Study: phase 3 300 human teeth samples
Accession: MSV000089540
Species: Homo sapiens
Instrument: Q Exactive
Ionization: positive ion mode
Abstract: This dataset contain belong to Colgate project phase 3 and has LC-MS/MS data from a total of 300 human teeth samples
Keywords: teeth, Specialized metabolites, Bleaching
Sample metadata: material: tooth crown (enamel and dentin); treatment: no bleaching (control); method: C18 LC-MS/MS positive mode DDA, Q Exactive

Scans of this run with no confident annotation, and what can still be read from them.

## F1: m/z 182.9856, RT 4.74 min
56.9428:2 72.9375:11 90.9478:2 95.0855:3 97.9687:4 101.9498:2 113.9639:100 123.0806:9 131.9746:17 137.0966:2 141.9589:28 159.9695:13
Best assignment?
Likely inorganic or metal-containing ion. (p = 0.80)

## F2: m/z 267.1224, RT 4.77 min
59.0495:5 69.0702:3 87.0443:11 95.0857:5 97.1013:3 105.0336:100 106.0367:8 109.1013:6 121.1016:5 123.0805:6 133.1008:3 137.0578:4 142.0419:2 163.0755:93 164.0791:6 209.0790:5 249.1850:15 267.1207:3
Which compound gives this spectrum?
Candidate ion formulas, none certain: C14H19O5+, score 0.71. The first would be C14H18O5 as [M+H]+. Assuming C14H19O5+: assigned ions: 163.0755 C10H11O2+, 123.0805 C8H11O+, 121.1016 C9H13+, 109.1013 C8H13+, 105.0336 C7H5O+, 95.0857 C7H11+, 87.0443 C4H7O2+, 59.0495 C3H7O+.

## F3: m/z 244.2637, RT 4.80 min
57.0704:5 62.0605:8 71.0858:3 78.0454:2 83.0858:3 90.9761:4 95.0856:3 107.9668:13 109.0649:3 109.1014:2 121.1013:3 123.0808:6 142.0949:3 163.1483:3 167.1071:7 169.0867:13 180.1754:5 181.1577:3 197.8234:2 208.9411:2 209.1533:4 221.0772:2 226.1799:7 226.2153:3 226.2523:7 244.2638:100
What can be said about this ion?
C15H34NO+; most likely C15H33NO as [M+H]+. No structure assigned.

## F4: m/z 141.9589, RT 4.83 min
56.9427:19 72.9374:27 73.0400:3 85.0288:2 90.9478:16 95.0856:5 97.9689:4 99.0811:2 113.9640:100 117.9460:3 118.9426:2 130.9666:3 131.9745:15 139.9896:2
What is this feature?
Likely inorganic or metal-containing ion. (p = 0.80)

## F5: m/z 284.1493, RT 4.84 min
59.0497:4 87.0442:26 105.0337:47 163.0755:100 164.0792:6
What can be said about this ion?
Best ion formula, uncertain: C14H22NO5+. This spectrum alone may not be enough to confirm it. (p = 0.77).
Chance of each structure for C14H22NO5 [M]+: 15% COc1cc(C(=O)OCC[N+](C)(C)C)cc(OC)c1O (in silico); 85% none of these
Peak assignments: 59.0497 = C3H7O+; 87.0442 = C4H7O2+ loss of C10H15NO3; 105.0337 = C7H5O+ loss of C7H17NO4; 163.0755 = C10H11O2+ loss of C4H11NO3

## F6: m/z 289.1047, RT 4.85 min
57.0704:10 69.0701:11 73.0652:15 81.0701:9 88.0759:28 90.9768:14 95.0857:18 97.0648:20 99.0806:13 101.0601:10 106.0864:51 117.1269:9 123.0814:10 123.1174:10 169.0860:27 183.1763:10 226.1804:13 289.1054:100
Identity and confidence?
Low-mass fragments fit 123.1174 C9H15+, 123.0814 C8H11O+, 117.1269 C7H17O+, 106.0864 C4H12NO2+, 101.0601 C5H9O2+, 95.0857 C7H11+, 88.0759 C4H10NO+, 81.0701 C6H9+, 73.0652 C4H9O+, 69.0701 C5H9+, 57.0704 C4H9+. Candidate ion formulas, none certain: C11H17N2O7+, score 0.16.

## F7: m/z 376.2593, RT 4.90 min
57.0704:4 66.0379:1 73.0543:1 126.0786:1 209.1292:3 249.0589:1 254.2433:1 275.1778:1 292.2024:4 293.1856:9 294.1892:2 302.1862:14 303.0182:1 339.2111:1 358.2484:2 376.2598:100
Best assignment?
[M+H]+ of C21H33N3O3, probably CC(C)(C)C(=O)Nc1cc(NC(=O)C(C)(C)C)cc(NC(=O)C(C)(C)C)c1. (p = 0.75).
Chance of each structure for C21H33N3O3 [M+H]+: 75% CC(C)(C)C(=O)Nc1cc(NC(=O)C(C)(C)C)cc(NC(=O)C(C)(C)C)c1; 25% none of these
Peak assignments: 57.0704 = C4H9+ (piece *C(C)(C)C); 209.1292 = C11H17N2O2+ loss of C10H17NO; 292.2024 = C16H26N3O2+ (piece *Nc1cc(NC(=O)C(C)(C)C)cc(NC(=O)C(C)(C)C)c1); 293.1856 = C16H25N2O3+ loss of C5H9N; 302.1862 = C17H24N3O2+ loss of C4H10O; 358.2484 = C21H32N3O2+ loss of H2O; 376.2598 = C21H34N3O3+ (precursor)

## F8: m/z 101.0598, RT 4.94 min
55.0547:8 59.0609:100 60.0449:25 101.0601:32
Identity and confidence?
The ion is C5H9O2+. Much of the strong signal is not assigned to this ion.

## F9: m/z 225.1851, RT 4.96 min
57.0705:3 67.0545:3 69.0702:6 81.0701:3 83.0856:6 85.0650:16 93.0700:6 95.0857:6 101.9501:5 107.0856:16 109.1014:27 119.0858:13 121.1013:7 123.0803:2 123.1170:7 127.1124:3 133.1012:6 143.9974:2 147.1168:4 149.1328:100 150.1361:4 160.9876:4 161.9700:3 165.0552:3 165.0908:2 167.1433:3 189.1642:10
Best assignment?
C14H25O2+; most likely C14H24O2 as [M+H]+. No structure assigned. (p = 0.90).
Peak assignments: 69.0702 = C5H9+ loss of C9H16O2; 83.0856 = C6H11+ loss of C8H14O2; 85.0650 = C5H9O+ loss of C9H16O; 93.0700 = C7H9+ loss of C7H16O2; 95.0857 = C7H11+ loss of C7H14O2; 107.0856 = C8H11+ loss of C6H14O2; 109.1014 = C8H13+ loss of C6H12O2; 119.0858 = C9H11+ loss of C5H14O2; 121.1013 = C9H13+ loss of C5H12O2; 123.1170 = C9H15+ loss of C5H10O2; 147.1168 = C11H15+ loss of C3H10O2; 149.1328 = C11H17+ loss of C3H8O2; 189.1642 = C14H21+ loss of 2 H2O

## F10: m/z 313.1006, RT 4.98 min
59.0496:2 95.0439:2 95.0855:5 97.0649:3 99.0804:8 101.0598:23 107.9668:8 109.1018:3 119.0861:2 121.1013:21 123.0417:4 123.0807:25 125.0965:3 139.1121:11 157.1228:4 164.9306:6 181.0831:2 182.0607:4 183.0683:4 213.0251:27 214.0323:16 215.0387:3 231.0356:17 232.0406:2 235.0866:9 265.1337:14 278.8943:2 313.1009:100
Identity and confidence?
Candidate ion formulas, none certain: C17H17N2O2S+, score 0.72; C11H18N2NaO7+, score 0.19. The first would be C17H16N2O2S as [M+H]+. Assuming C17H17N2O2S+: fragments: 265.1337 C17H17N2O+, 235.0866 C15H11N2O+, 214.0323 C12H8NOS+, 182.0607 C12H8NO+, 123.0807 C8H11O+, 121.1013 C9H13+, 119.0861 C9H11+, 101.0598 C5H9O2+, 99.0804 C6H11O+, 97.0649 C6H9O+, 95.0855 C7H11+, 59.0496 C3H7O+.

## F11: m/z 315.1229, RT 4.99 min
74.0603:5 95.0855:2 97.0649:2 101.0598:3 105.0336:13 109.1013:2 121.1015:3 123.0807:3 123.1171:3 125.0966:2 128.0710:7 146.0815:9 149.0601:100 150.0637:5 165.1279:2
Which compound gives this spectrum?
[M+H]+ of C18H18O5, probably Diethylene glycol dibenzoate, O=C(OCCOCCOC(=O)c1ccccc1)c1ccccc1. (p = 0.81).
Chance of each structure for C18H18O5 [M+H]+: 81% Diethylene glycol dibenzoate, O=C(OCCOCCOC(=O)c1ccccc1)c1ccccc1; 19% none of these
Peak assignments: 105.0336 = C7H5O+ benzoyl; 149.0601 = C9H9O2+ (piece *CCOC(=O)c1ccccc1)

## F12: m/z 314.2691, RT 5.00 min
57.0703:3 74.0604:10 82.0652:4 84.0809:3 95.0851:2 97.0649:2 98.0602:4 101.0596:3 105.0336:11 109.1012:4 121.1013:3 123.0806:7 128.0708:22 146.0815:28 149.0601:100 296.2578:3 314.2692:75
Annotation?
The ion is C18H36NO3+.

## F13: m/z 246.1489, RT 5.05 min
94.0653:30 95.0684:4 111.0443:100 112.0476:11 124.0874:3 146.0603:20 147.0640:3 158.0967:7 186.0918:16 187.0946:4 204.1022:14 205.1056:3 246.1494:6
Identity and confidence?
C15H20NO2+; most likely C15H19NO2 as [M+H]+. No structure assigned. (p = 0.81).
Peak assignments: 94.0653 = C6H8N+ loss of C9H12O2; 111.0443 = C6H7O2+ loss of C9H13N; 146.0603 = C9H8NO+ loss of C6H12O; 158.0967 = C11H12N+ loss of C4H8O2; 186.0918 = C12H12NO+ loss of C3H8O; 204.1022 = C12H14NO2+ loss of C3H6; 246.1494 = C15H20NO2+ (precursor)

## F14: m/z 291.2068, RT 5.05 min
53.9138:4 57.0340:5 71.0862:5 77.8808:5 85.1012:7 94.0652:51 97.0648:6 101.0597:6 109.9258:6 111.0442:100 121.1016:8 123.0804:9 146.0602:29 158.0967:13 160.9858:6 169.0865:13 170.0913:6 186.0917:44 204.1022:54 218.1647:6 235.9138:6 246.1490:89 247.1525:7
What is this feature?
Losses from the precursor: C2H7N to 246.1490. Low-mass fragments fit 158.0967 C11H12N+, 121.1016 C9H13+, 94.0652 C6H8N+, 85.1012 C6H13+, 57.0340 C3H5O+. Candidate ion formulas, none certain: C17H27N2O2+, score 0.30.

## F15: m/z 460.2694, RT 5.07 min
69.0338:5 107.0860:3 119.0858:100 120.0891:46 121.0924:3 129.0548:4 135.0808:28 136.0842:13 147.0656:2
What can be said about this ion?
Low-mass fragments fit 135.0808 C9H11O+, 119.0858 C9H11+. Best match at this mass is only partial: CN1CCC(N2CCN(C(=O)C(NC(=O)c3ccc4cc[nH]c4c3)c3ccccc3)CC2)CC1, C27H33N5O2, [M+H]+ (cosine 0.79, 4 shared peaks).

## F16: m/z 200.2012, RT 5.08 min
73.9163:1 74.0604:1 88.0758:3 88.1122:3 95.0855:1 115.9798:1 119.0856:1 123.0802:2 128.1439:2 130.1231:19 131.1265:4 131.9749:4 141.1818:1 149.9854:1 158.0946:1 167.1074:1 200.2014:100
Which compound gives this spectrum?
C12H26NO+; most likely C12H25NO as [M+H]+. No structure assigned. This scan alone may not settle the call. (p = 0.84).
Chance of each structure for C12H25NO [M+H]+: 16% amylamine-C7:0, CCCCCCC(=O)NCCCCC; 3% 4-methyl-N-pentylhexanamide, CCCCCNC(=O)CCC(C)CC; 81% none of these
Peak assignments: 74.0604 = C3H8NO+ loss of C9H18; 88.0758 = C4H10NO+ loss of C8H16; 88.1122 = C5H14N+ loss of C7H12O; 95.0855 = C7H11+ loss of C5H15NO; 128.1439 = C8H18N+ loss of C4H8O; 130.1231 = C7H16NO+ loss of C5H10; 200.2014 = C12H26NO+ (precursor)

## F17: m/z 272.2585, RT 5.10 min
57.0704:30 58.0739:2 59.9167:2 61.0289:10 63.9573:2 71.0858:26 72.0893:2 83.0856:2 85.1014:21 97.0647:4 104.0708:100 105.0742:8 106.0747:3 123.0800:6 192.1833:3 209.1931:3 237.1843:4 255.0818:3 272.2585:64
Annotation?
[M+H]+ of C16H33NO2; probably 2-(Dodecyldimethylammonio)acetate, CCCCCCCCCCCC[N+](C)(C)CC(=O)[O-] or a near isomer. Class: Carboxylic acids and derivatives. (p = 0.77).
Chance of each structure for C16H33NO2 [M+H]+: 77% 2-(Dodecyldimethylammonio)acetate, CCCCCCCCCCCC[N+](C)(C)CC(=O)[O-]; 23% none of these
Peak assignments: 57.0704 = C4H9+; 61.0289 = C2H5O2+; 71.0858 = C5H11+; 85.1014 = C6H13+ loss of C10H21NO2; 104.0708 = C4H10NO2+ loss of C12H24; 123.0800 = C8H11O+ loss of C8H23NO; 272.2585 = C16H34NO2+ (precursor)

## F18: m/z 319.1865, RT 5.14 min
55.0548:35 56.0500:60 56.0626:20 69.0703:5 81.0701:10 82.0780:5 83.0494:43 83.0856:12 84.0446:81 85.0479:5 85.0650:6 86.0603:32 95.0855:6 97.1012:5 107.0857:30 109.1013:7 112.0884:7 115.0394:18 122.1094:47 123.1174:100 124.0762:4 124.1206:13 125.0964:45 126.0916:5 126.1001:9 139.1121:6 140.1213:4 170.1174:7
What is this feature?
C14H27N2O6+; most likely C14H23NO6 as [M+NH4]+. No structure assigned. Class: Fatty Acyls. This ion alone may not settle the call. (p = 0.90).
Peak assignments: 55.0548 = C4H7+; 56.0500 = C3H6N+; 69.0703 = C5H9+; 81.0701 = C6H9+; 83.0494 = C5H7O+; 83.0856 = C6H11+; 84.0446 = C4H6NO+; 85.0650 = C5H9O+; 86.0603 = C4H8NO+; 95.0855 = C7H11+; 97.1012 = C7H13+; 107.0857 = C8H11+; 109.1013 = C8H13+; 115.0394 = C5H7O3+; 123.1174 = C9H15+ loss of C5H12N2O6; 124.0762 = C7H10NO+ loss of C7H17NO5; 125.0964 = C8H13O+ loss of C6H14N2O5; 126.0916 = C7H12NO+ loss of C7H15NO5; 139.1121 = C9H15O+ loss of C5H12N2O5; 170.1174 = C9H16NO2+ loss of C5H11NO4

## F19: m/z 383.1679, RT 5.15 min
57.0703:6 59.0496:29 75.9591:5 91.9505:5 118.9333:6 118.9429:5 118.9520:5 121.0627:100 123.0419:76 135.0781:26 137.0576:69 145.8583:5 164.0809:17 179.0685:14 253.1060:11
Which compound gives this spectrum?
C17H28NaO8+; most likely C17H28O8 as [M+Na]+. No structure assigned. This scan alone may not settle the call. (p = 0.81).
Peak assignments: 57.0703 = C4H9+; 59.0496 = C3H7O+; 121.0627 = C6H10NaO+; 123.0419 = C5H8NaO2+; 135.0781 = C7H12NaO+; 137.0576 = C6H10NaO2+; 179.0685 = C8H12NaO3+; 253.1060 = C11H18NaO5+ loss of C6H10O3
